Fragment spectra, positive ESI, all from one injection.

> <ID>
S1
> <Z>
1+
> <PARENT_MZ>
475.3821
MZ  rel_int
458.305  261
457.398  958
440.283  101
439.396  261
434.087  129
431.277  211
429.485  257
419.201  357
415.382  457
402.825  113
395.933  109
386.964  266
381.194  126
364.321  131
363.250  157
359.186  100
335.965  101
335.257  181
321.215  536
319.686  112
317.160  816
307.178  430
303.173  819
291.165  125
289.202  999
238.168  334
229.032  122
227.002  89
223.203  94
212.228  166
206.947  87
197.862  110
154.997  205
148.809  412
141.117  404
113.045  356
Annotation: Ion formula probably C30H51O4+. Some main peaks are unassigned, so the spectrum may be mixed. Retention time: 82.1 min.

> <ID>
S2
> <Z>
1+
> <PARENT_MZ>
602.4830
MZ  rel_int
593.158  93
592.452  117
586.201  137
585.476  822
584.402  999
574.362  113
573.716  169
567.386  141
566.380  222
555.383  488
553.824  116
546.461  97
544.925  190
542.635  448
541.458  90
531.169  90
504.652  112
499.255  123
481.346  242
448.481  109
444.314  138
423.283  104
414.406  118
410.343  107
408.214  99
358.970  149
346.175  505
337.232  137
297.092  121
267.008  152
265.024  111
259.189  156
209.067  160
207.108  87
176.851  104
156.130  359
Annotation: Ion formula probably C37H64NO5+. Retention time: 82.4 min.

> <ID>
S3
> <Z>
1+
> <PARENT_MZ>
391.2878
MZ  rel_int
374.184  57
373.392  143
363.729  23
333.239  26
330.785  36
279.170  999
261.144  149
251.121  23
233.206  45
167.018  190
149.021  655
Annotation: Ion formula probably C24H39O4+. Some main peaks are unassigned, so the spectrum may be mixed. Retention time: 82.6 min.

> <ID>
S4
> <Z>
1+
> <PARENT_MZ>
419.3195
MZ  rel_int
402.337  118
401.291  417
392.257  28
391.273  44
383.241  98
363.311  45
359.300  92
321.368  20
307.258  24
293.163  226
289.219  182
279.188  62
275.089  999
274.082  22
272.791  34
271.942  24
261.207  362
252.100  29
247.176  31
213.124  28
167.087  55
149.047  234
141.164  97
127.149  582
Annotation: Main product ions: 289.219 C19H29O2+, 261.207 C14H29O4+, 167.087 C13H11+, 141.164 C10H21+, 127.149 C9H19+. Ion formula probably C26H43O4+. Some main peaks are unassigned, so the spectrum may be mixed. Retention time: 82.8 min.

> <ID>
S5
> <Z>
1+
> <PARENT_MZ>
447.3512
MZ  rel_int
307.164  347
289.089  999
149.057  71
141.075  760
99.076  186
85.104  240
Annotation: Ion formula probably C28H47O4+. A better scan would help confirm this. Some main peaks are unassigned, so the spectrum may be mixed. Retention time: 83.0 min.

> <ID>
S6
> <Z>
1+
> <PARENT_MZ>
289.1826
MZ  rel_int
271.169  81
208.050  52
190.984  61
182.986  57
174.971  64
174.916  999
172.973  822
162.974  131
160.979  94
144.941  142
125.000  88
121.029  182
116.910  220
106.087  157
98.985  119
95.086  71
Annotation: Ion formula probably C18H25O3+. This spectrum alone may not be enough to confirm it. Retention time: 84.6 min.

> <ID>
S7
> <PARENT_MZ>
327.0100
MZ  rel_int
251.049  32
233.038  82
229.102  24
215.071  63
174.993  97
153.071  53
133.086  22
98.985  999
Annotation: Ion formula probably C9H19Cl3O4P+. Class: Organic phosphoric acids and derivatives. Retention time: 84.8 min.
Ranked candidates for C9H18Cl3O4P [M+H]+: Tris(1-chloro-2-propyl)phosphate, CC(CCl)OP(=O)(OC(C)CCl)OC(C)CCl: 0.30; Tris(2-chloropropyl) phosphate, CC(Cl)COP(=O)(OCC(C)Cl)OCC(C)Cl: 0.04; not listed: 0.66

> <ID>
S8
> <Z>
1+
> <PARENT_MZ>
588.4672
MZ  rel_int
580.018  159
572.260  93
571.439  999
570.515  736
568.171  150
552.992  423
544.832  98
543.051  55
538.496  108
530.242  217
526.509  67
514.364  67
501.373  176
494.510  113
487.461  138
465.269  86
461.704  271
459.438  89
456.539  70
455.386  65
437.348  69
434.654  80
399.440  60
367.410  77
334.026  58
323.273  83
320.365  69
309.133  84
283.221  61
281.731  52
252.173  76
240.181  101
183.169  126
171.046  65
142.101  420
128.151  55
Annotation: Precursor loses NH3 to 571.439. Fragment formulas: 571.439 C36H59O5+, 171.046 C11H7O2+. Ion formula probably C36H62NO5+. Some main peaks are unassigned, so the spectrum may be mixed. Retention time: 85.5 min.

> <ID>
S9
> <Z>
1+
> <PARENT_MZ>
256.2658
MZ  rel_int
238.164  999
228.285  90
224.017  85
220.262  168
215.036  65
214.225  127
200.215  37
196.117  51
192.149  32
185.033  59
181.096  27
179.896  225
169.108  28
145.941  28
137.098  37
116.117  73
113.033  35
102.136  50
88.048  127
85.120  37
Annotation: Ion formula C16H34NO+; adduct and structure open. May be an in-source fragment. Some main peaks are unassigned, so the spectrum may be mixed. Retention time: 85.7 min.

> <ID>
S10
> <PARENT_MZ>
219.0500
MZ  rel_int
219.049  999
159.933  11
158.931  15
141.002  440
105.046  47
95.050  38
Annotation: Precursor loses C6H6 to 141.002. Assigned ions: 141.002 C6H5O2S+, 95.050 C6H7O+. Likely Diphenylsulfone, O=S(=O)(c1ccccc1)c1ccccc1 or a close isomer (C12H10O2S, [M+H]+). Class: Benzene and substituted derivatives. Retention time: 86.2 min.
Ranked candidates for C12H10O2S [M+H]+: Diphenylsulfone, O=S(=O)(c1ccccc1)c1ccccc1: 0.46; not listed: 0.54

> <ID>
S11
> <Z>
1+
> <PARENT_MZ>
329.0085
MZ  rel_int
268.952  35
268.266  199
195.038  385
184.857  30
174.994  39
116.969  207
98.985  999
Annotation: Ion formula probably C9H19Cl3O4P+. The selected precursor is its M+2 isotope peak. Retention time: 86.4 min.

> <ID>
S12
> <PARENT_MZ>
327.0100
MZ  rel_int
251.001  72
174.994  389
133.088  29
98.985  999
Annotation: Ion formula probably C9H19Cl3O4P+. Retention time: 86.4 min.

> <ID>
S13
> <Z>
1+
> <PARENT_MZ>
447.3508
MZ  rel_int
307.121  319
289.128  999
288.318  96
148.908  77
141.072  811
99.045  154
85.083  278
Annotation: Ion formula probably C28H47O4+. A better scan would help confirm this. Some main peaks are unassigned, so the spectrum may be mixed. Retention time: 86.4 min.

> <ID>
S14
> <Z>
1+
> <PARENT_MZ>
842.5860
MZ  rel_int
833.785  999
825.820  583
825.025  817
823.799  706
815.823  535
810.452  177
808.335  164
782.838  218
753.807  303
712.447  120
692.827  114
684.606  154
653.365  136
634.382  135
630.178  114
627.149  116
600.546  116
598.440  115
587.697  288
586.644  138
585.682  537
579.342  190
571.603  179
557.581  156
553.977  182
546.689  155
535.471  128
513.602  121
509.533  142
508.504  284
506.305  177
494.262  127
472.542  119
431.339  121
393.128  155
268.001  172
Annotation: Ion formula probably C50H76N5O6+. This ion alone may not settle the call. Some main peaks are unassigned, so the spectrum may be mixed. Retention time: 87.8 min.

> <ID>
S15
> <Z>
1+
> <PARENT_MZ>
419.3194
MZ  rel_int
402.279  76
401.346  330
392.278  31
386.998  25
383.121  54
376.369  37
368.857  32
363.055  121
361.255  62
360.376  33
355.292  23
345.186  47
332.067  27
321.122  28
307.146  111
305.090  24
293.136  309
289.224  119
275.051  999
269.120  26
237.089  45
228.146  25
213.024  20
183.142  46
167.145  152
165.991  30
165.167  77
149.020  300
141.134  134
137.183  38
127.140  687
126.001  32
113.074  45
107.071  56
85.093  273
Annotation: Fragment formulas: 167.145 C11H19O+, 107.071 C4H11O3+. Ion formula probably C26H43O4+. Some main peaks are unassigned, so the spectrum may be mixed. Retention time: 89.4 min.

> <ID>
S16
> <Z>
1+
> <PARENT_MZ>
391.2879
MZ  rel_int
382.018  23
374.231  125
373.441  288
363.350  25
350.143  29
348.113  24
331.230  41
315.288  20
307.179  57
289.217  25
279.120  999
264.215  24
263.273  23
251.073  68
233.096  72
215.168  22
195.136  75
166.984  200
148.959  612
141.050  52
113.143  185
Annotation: Ion formula probably C24H39O4+. Some main peaks are unassigned, so the spectrum may be mixed. Retention time: 89.5 min.

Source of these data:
Source: Mus musculus
MS platform: LTQ Orbitrap Velos
Preparation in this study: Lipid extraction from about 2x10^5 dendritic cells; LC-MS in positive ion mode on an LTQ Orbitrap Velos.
Study design: Lipidomics of mouse dendritic cells infected with wild-type West Nile virus (NY strain), compared with mock-inoculated and untreated cells. Cells were sampled over a time course from 0 to 24 hours with two biological replicates per condition.
Run details: material: dendritic cells; treatment: mock inoculum; method: lipidomics, positive mode, LTQ Orbitrap Velos; time: 4 h
Study: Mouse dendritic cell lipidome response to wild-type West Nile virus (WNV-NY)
